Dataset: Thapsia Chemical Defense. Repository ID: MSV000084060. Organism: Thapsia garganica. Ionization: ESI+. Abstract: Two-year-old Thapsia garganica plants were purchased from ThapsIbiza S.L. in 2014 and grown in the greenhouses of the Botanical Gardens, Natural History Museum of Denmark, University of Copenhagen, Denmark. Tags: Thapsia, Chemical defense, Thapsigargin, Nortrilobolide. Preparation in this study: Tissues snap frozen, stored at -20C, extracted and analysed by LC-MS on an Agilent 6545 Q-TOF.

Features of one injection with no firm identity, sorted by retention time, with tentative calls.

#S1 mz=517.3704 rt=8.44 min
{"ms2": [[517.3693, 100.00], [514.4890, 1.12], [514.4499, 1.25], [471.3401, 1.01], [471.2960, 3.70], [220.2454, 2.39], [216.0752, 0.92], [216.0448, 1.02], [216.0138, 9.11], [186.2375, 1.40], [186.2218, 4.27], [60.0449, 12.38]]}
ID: Best ion formula, uncertain: C26H54NaO8+. This scan alone may not settle the call.

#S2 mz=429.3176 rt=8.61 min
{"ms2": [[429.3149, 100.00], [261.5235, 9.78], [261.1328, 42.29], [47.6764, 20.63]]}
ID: Best ion formula, uncertain: C22H46NaO6+. This scan alone may not settle the call.

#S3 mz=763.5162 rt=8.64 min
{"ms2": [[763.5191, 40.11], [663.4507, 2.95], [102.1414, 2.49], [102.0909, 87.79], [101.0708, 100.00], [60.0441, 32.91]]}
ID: Fragments with one fitting formula: 101.0708 C4H9N2O+, 60.0441 C2H6NO+.

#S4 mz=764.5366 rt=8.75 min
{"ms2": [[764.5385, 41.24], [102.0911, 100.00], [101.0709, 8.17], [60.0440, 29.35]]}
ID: Fragments with one fitting formula: 101.0709 C4H9N2O+, 60.0440 C2H6NO+.

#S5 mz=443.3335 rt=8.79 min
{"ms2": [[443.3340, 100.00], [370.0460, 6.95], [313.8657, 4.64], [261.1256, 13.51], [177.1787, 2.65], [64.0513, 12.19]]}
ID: Composition C23H48NaO6+; not identified further. This scan alone may not settle the call.

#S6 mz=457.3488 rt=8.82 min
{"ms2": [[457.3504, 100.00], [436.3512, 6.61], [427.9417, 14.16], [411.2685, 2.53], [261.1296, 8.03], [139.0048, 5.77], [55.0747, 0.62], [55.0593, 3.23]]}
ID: Best ion formula, uncertain: C24H50NaO6+. This scan alone may not settle the call.

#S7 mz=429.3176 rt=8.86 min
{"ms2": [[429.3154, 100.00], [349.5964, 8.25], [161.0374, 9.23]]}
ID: Best ion formula, uncertain: C22H46NaO6+. This scan alone may not settle the call.

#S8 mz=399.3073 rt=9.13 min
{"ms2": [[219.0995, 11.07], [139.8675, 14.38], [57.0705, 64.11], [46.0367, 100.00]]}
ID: Best ion formula, uncertain: C21H44NaO5+. This scan alone may not settle the call. Much of the strong signal is not assigned to this ion.

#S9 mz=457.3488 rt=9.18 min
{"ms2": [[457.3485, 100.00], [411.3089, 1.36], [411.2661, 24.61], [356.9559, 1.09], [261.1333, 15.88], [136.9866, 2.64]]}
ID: Best ion formula, uncertain: C24H50NaO6+. This scan alone may not settle the call.

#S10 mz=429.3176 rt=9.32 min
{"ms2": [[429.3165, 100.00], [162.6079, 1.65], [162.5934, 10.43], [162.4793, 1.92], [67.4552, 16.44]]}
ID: Best ion formula, uncertain: C22H46NaO6+. This scan alone may not settle the call.

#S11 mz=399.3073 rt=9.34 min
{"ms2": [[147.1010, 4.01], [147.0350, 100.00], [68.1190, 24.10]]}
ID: Best ion formula, uncertain: C21H44NaO5+. This scan alone may not settle the call. Much of the strong signal is not assigned to this ion.

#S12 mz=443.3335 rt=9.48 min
{"ms2": [[443.3339, 100.00, "C23H48NaO6+ (precursor)"], [261.2144, 1.89], [261.1841, 2.25], [261.1309, 45.48, "C10H22NaO6+"], [256.0955, 3.85], [60.0424, 9.52], [45.0622, 0.92], [45.0462, 3.46], [45.0329, 15.50, "C2H5O+"]]}
ID: Best ion formula, uncertain: C23H48NaO6+. This scan alone may not settle the call. (p = 0.88).
Chance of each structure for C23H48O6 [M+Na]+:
  CCCCCCCCC(CCCC)OCCOCCOCCOCCOCCO, p=19%
  2-[2-[2-[2-(2-tridecoxyethoxy)ethoxy]ethoxy]ethoxy]ethanol, CCCCCCCCCCCCCOCCOCCOCCOCCOCCO, p=7%
  CCCCCCCC(CCCCC)OCCOCCOCCOCCOCCO, p=6%
  CC(C)CCCCCCCCCCOCCOCCOCCOCCOCCO, p=3%
  CCCCCCCCCC(CCC)OCCOCCOCCOCCOCCO, p=3%
  other, p=62%

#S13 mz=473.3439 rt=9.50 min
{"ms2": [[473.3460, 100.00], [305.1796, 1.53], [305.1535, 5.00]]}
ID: Best ion formula, uncertain: C24H50NaO7+. This scan alone may not settle the call.

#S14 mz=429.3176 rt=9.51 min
{"ms2": [[429.3180, 100.00, "C22H46NaO6+ (precursor)"], [363.2553, 20.52], [287.1092, 3.60], [261.1502, 5.28], [261.1305, 20.35, "C10H22NaO6+"], [48.0786, 4.28], [43.0390, 5.07], [43.0167, 56.05, "C2H3O+"]]}
ID: Best ion formula, uncertain: C22H46NaO6+. This scan alone may not settle the call. (p = 0.77)

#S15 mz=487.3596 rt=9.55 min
{"ms2": [[487.3601, 100.00, "C25H52NaO7+ (precursor)"], [484.7198, 1.41], [465.9715, 1.96], [461.9544, 2.17], [305.2460, 0.60], [305.2216, 0.79], [305.1579, 16.08, "C12H26NaO7+"], [258.9402, 0.50], [165.0130, 1.23]]}
ID: Best ion formula, uncertain: C25H52NaO7+. (p = 0.63).
Chance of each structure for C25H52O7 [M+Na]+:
  CCCCCCCCCCCCCOCCOCCOCCOCCOCCOCCO, p=46%
  other, p=54%

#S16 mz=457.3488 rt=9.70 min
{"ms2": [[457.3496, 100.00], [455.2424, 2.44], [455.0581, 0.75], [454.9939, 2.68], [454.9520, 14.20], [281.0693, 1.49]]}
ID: Best ion formula, uncertain: C24H50NaO6+. This scan alone may not settle the call.
